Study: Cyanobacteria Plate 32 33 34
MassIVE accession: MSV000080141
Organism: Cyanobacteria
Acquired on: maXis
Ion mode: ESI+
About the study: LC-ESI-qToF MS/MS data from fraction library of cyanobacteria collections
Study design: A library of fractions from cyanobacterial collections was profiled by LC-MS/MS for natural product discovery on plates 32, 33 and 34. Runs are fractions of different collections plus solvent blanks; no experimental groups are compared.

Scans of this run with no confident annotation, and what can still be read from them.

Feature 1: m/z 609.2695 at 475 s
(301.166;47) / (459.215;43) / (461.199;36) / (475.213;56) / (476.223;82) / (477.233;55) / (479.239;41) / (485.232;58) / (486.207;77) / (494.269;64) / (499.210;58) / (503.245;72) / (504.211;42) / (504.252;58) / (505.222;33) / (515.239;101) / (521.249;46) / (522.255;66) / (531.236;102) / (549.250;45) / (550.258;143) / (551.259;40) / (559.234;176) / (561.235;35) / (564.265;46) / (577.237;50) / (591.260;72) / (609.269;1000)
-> Tentative composition C35H37N4O6+. Likely class: Tetrapyrroles and derivatives. Confidence 0.53.
Annotated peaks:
  609.269: C35H37N4O6+ (precursor)
  591.260: C35H35N4O5+ (loss of H2O)
  559.234: C34H31N4O4+ (loss of CH6O2)
  549.250: C33H33N4O4+ (loss of C2H4O2)
  515.239: C30H33N3O5+•
  505.222: C31H29N4O3+
  504.211: C28H30N3O6+
  494.269: C33H36NO3+
  486.207: C33H28NO3+
  476.223: C32H30NO3+

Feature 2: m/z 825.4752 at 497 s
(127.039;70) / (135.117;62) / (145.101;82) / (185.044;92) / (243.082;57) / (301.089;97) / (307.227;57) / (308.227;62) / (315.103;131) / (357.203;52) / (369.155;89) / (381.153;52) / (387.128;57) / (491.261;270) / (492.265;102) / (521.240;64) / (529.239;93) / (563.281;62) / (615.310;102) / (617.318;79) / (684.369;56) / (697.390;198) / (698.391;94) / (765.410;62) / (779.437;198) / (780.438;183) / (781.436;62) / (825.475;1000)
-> By mass alone: 145.101 C11H13+, 135.117 C10H15+.

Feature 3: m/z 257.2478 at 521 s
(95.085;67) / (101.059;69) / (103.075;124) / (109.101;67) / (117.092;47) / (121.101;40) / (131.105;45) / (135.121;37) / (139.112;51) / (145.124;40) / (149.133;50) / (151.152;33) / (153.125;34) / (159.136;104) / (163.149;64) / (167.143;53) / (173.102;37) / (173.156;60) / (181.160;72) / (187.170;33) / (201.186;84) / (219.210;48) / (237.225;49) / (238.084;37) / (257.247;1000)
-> Ion formula C16H33O2+; adduct and structure open. This scan alone may not settle the call.

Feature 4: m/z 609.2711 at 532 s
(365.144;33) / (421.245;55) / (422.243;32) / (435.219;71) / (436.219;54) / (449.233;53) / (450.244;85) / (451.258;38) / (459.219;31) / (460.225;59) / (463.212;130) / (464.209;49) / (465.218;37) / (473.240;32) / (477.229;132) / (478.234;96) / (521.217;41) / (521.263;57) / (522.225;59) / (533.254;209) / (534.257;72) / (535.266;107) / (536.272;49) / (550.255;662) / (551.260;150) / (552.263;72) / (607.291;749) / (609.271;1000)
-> Tentative composition C35H37N4O6+. This scan alone may not settle the call. Confidence 0.78.
Annotated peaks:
  609.271: C35H37N4O6+ (precursor)
  550.255: C33H34N4O4+•
  533.254: C33H33N4O3+ (loss of C2H4O3)
  522.225: C33H32NO5+ (loss of C2H5N3O)
  521.217: C31H29N4O4+ (loss of C4H8O2)
  478.234: C27H32N3O5+
  477.229: C30H29N4O2+
  463.212: C29H27N4O2+
  450.244: C31H32NO2+
  422.243: C25H32N3O3+
  365.144: C16H21N4O6+

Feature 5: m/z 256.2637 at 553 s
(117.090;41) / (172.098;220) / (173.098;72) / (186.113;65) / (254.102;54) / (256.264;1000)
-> Tentative composition C16H34NO+.

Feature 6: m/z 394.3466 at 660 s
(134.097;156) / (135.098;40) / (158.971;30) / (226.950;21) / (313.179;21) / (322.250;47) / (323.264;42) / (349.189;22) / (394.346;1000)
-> Ion formula C28H44N+; adduct and structure open. This scan alone may not settle the call.

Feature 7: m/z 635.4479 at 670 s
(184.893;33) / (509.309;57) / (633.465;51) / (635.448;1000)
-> Tentative composition C35H64NaO8+. This scan alone may not settle the call.

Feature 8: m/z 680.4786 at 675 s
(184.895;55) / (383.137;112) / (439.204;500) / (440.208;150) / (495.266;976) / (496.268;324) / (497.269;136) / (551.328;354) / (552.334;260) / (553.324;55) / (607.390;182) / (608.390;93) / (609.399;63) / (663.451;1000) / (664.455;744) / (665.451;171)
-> Likely Tris(2,4-di-tert-butylphenyl)phosphate, CC(C)(C)c1ccc(OP(=O)(Oc2ccc(C(C)(C)C)cc2C(C)(C)C)Oc2ccc(C(C)(C)C)cc2C(C)(C)C)c(C(C)(C)C)c1 (C42H63O4P, [M+NH4]+). Likely class: Organic phosphoric acids and derivatives. Confidence 0.78.
Structure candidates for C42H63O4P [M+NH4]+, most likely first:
  0.78 Tris(2,4-di-tert-butylphenyl)phosphate, CC(C)(C)c1ccc(OP(=O)(Oc2ccc(C(C)(C)C)cc2C(C)(C)C)Oc2ccc(C(C)(C)C)cc2C(C)(C)C)c(C(C)(C)C)c1
  0.22 not listed
Annotated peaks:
  663.451: C42H64O4P+ (loss of NH3)
  608.390: C37H55NO4P+ (loss of C5H12)
  607.390: C38H56O4P+ (loss of C4H11N)
  552.334: C34H49O4P+•
  551.328: C34H48O4P+
  495.266: C30H40O4P+
  439.204: C26H32O4P+
